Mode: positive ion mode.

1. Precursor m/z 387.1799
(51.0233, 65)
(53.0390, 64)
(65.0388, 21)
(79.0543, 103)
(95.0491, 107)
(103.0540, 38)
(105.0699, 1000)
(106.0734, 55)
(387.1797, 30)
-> [M+H]+ of C22H26O6; best candidate, uncertain: Cc1ccc(C2OC3COC(c4ccc(C)cc4)OC3C(C(O)CO)O2)cc1. Estimated probability 0.57. Elutes at 612 s.
Assigned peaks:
- 51.0233 = C4H3+
- 53.0390 = C4H5+
- 79.0543 = C6H7+
- 95.0491 = C6H7O+
- 105.0699 = C8H9+
- 387.1797 = precursor
Candidates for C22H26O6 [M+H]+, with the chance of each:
- Cc1ccc(C2OC3COC(c4ccc(C)cc4)OC3C(C(O)CO)O2)cc1, p=0.57
- none of these, p=0.43

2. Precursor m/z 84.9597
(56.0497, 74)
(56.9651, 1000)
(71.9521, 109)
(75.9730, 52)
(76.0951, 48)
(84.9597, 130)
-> Reads as inorganic or metal-containing ion. Estimated probability 0.80. Elutes at 623 s.

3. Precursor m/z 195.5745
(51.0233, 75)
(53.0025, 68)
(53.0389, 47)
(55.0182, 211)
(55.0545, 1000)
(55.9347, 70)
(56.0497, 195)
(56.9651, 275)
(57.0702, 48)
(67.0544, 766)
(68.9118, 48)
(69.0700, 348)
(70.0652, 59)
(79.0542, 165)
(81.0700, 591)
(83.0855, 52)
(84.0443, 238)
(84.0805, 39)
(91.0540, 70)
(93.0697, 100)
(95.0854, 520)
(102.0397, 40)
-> Unknown. Elutes at 630 s.

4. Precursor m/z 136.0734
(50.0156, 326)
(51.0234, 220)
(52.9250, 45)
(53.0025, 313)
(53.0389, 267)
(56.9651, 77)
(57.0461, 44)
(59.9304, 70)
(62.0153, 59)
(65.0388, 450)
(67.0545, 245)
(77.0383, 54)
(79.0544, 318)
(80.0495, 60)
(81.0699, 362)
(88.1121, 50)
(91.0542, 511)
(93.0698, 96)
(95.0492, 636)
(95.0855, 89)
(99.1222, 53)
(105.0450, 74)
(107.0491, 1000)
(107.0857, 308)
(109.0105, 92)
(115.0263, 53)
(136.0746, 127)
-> The ion is C6H11NNaO+. This ion alone may not settle the call. Estimated probability 0.93. Elutes at 637 s.
Assigned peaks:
- 50.0156 = C4H2+•
- 51.0234 = C4H3+ loss of C2H8NNaO
- 53.0025 = C3HO+ loss of C3H10NNa
- 53.0389 = C4H5+ loss of C2H6NNaO
- 65.0388 = C5H5+ loss of CH6NNaO
- 67.0545 = C5H7+ loss of CH4NNaO
- 77.0383 = C6H5+ loss of H6NNaO
- 79.0544 = C6H7+ loss of H4NNaO
- 80.0495 = C5H6N+ loss of CH5NaO
- 81.0699 = C6H9+ loss of H2NNaO
- 95.0492 = C6H7O+ loss of H4NNa
- 136.0746 = precursor

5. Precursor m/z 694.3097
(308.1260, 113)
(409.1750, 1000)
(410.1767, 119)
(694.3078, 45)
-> Candidate ion formulas, none certain: C38H45N3NaO8+ (94% of fragment height). Elutes at 654 s.

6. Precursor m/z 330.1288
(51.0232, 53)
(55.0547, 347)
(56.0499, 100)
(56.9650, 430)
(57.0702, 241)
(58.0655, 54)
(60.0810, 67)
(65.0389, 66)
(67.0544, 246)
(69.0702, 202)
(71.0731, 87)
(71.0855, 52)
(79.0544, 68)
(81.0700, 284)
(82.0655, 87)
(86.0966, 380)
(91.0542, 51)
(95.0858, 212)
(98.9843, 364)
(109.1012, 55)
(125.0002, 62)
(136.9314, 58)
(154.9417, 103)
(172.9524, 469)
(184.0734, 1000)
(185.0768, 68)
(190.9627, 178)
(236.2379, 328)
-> By mass alone: 109.1012 C8H13+, 95.0858 C7H11+, 91.0542 C7H7+, 86.0966 C5H12N+, 82.0655 C5H8N+, 81.0700 C6H9+, 79.0544 C6H7+, 71.0855 C5H11+, 69.0702 C5H9+, 67.0544 C5H7+, 65.0389 C5H5+, 60.0810 C3H10N+, 58.0655 C3H8N+, 57.0702 C4H9+, 56.0499 C3H6N+, 55.0547 C4H7+, 51.0232 C4H3+. Elutes at 657 s.

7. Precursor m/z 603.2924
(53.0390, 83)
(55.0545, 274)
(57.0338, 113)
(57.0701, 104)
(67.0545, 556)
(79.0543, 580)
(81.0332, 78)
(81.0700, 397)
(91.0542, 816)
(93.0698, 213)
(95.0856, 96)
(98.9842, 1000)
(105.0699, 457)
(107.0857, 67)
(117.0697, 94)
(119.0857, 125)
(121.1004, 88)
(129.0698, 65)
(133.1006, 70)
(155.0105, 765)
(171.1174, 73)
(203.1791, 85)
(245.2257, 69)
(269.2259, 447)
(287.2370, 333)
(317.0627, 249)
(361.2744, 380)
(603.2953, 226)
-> Best ion formula, uncertain: C29H48O11P+. Estimated probability 0.69. Elutes at 658 s.
Assigned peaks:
- 53.0390 = C4H5+
- 55.0545 = C4H7+
- 57.0338 = C3H5O+
- 57.0701 = C4H9+
- 67.0545 = C5H7+
- 79.0543 = C6H7+
- 81.0332 = C5H5O+
- 81.0700 = C6H9+
- 91.0542 = C7H7+
- 93.0698 = C7H9+
- 95.0856 = C7H11+
- 98.9842 = H4O4P+
- 105.0699 = C8H9+
- 107.0857 = C8H11+
- 117.0697 = C9H9+
- 119.0857 = C9H11+
- 121.1004 = C9H13+
- 129.0698 = C10H9+
- 133.1006 = C10H13+
- 155.0105 = C3H8O5P+
- 171.1174 = C13H15+
- 203.1791 = C15H23+
- 245.2257 = C18H29+
- 269.2259 = C20H29+
- 287.2370 = C20H31O+
- 317.0627 = C9H18O10P+
- 361.2744 = C23H37O3+
- 603.2953 = precursor

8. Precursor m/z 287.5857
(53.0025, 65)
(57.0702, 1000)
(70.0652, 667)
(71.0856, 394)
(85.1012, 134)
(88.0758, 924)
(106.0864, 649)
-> By mass alone: 85.1012 C6H13+, 71.0856 C5H11+, 70.0652 C4H8N+, 57.0702 C4H9+. Elutes at 676 s.

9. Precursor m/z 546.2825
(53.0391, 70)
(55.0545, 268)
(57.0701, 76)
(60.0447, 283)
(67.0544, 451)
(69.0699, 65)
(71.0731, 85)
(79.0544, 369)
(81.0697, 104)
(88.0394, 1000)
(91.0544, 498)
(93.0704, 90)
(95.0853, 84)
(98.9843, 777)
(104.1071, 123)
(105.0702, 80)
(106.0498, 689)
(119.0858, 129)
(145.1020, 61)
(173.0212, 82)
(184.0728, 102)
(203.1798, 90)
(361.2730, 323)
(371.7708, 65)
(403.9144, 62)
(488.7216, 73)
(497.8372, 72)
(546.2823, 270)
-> Tentatively the lipid LPS 20:4 (C26H44NO9P, [M+H]+). Estimated probability 0.56. Elutes at 694 s.
Assigned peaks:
- 53.0391 = C4H5+
- 55.0545 = C4H7+
- 57.0701 = C4H9+
- 60.0447 = C2H6NO+
- 67.0544 = C5H7+
- 69.0699 = C5H9+
- 79.0544 = C6H7+
- 81.0697 = C6H9+
- 88.0394 = C3H6NO2+
- 91.0544 = C7H7+
- 93.0704 = C7H9+
- 95.0853 = C7H11+
- 98.9843 = H4O4P+
- 104.1071 = C5H14NO+
- 105.0702 = C8H9+
- 106.0498 = C3H8NO3+
- 119.0858 = C9H11+
- 145.1020 = C11H13+
- 173.0212 = C3H10O6P+
- 184.0728 = C5H15NO4P+
- 203.1798 = C15H23+
- 361.2730 = C23H37O3+
- 546.2823 = precursor

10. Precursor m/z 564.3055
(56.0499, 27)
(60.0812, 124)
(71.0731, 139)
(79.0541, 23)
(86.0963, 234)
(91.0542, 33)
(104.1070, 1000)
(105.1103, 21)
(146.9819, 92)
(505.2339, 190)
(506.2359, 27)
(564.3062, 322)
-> Tentatively the lipid LPC 20:5 (C28H48NO7P, [M+Na]+). Estimated probability 0.50. Elutes at 716 s.
Assigned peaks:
- 60.0812 = C3H10N+
- 86.0963 = C5H12N+
- 104.1070 = C5H14NO+
- 146.9819 = C2H5NaO4P+
- 505.2339 = C25H39NaO7P+ loss of C3H9N
- 564.3062 = precursor

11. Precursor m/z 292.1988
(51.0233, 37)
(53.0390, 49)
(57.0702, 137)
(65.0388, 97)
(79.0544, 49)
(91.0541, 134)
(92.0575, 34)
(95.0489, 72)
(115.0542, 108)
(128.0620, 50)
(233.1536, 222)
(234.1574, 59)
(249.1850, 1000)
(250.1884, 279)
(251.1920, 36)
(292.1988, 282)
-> The ion is C18H27O3+. The selected precursor is its M+1 isotope peak. Estimated probability 0.93. Elutes at 719 s.

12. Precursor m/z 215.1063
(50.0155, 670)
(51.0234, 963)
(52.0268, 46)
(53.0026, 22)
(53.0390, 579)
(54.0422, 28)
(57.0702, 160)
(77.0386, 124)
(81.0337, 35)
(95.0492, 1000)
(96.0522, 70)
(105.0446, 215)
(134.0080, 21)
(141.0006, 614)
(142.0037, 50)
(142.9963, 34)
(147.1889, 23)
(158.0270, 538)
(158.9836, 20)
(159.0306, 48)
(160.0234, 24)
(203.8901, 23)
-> Candidate ion formulas, none certain: C14H15O2+ (56% of fragment height). If C14H15O2+: fragments: 95.0492 C6H7O+, 77.0386 C6H5+, 57.0702 C4H9+, 53.0390 C4H5+, 51.0234 C4H3+. Elutes at 722 s.

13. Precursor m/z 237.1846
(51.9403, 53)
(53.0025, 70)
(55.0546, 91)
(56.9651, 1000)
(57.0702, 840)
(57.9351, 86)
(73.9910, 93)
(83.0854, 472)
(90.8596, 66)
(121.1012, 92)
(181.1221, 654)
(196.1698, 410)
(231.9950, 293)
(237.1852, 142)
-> Likely formula C15H24O2 ([M+H]+, ion C15H25O2+). Estimated probability 0.97. Elutes at 735 s.
Assigned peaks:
- 53.0025 = C3HO+
- 55.0546 = C4H7+
- 57.0702 = C4H9+
- 83.0854 = C6H11+
- 121.1012 = C9H13+
- 181.1221 = C11H17O2+ loss of C4H8
- 237.1852 = precursor
Candidates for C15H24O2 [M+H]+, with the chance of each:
- 2,6-di-tert-butyl-4-methoxyphenol, COc1cc(C(C)(C)C)c(O)c(C(C)(C)C)c1, p=0.25
- 2,5-Di-tert-butyl-4-methoxyphenol, COc1cc(C(C)(C)C)c(O)cc1C(C)(C)C, p=0.10
- 3,5-Di-tert-butyl-4-hydroxybenzyl alcohol, CC(C)(C)c1cc(CO)cc(C(C)(C)C)c1O, p=0.05
- none of these, p=0.60

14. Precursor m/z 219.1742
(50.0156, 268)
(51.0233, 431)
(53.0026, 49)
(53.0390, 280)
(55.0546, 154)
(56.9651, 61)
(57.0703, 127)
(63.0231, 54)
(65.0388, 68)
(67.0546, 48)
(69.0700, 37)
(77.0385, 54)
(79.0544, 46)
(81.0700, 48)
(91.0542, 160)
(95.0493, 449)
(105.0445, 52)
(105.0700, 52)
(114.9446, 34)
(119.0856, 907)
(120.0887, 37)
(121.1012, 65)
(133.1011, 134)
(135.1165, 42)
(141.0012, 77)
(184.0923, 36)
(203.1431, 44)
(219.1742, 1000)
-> Likely formula C15H22O ([M+H]+, ion C15H23O+). Estimated probability 0.81. Elutes at 743 s.
Assigned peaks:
- 50.0156 = C4H2+•
- 51.0233 = C4H3+
- 53.0026 = C3HO+
- 53.0390 = C4H5+
- 55.0546 = C4H7+
- 57.0703 = C4H9+
- 63.0231 = C5H3+
- 65.0388 = C5H5+
- 67.0546 = C5H7+
- 69.0700 = C5H9+
- 77.0385 = C6H5+
- 79.0544 = C6H7+
- 81.0700 = C6H9+
- 91.0542 = C7H7+
- 95.0493 = C6H7O+
- 105.0700 = C8H9+
- 119.0856 = C9H11+
- 121.1012 = C9H13+ loss of C6H10O
- 133.1011 = C10H13+ loss of C5H10O
- 135.1165 = C10H15+ loss of C5H8O
- 203.1431 = C14H19O+ loss of CH4
- 219.1742 = precursor

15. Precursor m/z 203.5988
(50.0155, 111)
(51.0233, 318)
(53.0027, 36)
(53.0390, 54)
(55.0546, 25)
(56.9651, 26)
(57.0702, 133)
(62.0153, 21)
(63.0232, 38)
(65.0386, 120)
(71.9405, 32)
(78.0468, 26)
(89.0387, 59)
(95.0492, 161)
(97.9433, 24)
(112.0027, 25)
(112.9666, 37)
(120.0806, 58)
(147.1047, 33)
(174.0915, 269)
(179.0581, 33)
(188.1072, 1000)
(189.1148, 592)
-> Unassigned. Elutes at 744 s.

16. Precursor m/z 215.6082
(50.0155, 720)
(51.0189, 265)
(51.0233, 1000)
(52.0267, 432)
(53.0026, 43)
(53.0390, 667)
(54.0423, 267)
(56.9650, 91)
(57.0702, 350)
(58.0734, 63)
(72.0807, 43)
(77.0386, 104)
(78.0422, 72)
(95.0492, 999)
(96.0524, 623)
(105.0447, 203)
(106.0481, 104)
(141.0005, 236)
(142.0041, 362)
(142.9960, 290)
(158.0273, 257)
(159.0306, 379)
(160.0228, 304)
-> Not annotated. Elutes at 744 s.

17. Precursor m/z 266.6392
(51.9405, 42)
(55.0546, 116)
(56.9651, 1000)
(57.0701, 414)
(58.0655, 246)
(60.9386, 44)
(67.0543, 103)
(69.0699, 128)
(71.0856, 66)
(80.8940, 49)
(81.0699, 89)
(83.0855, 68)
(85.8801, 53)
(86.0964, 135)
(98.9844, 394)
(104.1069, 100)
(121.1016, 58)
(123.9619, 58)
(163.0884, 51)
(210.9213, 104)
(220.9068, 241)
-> By mass alone: 58.0655 C3H8N+, 57.0701 C4H9+, 55.0546 C4H7+. Elutes at 746 s.

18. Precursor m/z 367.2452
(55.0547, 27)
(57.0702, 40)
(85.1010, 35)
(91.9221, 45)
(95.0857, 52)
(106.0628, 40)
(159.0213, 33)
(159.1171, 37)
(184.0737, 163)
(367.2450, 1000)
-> By mass alone: 159.1171 C12H15+, 95.0857 C7H11+, 85.1010 C6H13+, 57.0702 C4H9+, 55.0547 C4H7+. Candidate ion formulas, none certain: C19H36NaO5+ (89% of fragment height). Elutes at 747 s.

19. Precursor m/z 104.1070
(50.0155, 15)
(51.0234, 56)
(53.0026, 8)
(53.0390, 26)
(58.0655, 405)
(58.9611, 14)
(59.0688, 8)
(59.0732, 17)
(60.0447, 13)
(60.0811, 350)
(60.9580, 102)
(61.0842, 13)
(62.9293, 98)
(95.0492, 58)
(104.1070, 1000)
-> [M]+ of C5H14NO; probably Choline, C[N+](C)(C)CCO or a near isomer. Likely class: Organonitrogen compounds. Estimated probability 0.79. Elutes at 781 s.
Assigned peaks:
- 53.0390 = C4H5+ loss of CH9NO
- 58.0655 = C3H8N+ loss of C2H6O
- 60.0811 = C3H10N+ loss of C2H4O
- 104.1070 = precursor
Candidates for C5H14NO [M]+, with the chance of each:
- Choline, C[N+](C)(C)CCO, p=0.48
- none of these, p=0.52

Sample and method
Organism or sample type: Homo sapiens
Instrument: Q Exactive
Clinical group: first episode psychosis
Material: plasma
Dataset: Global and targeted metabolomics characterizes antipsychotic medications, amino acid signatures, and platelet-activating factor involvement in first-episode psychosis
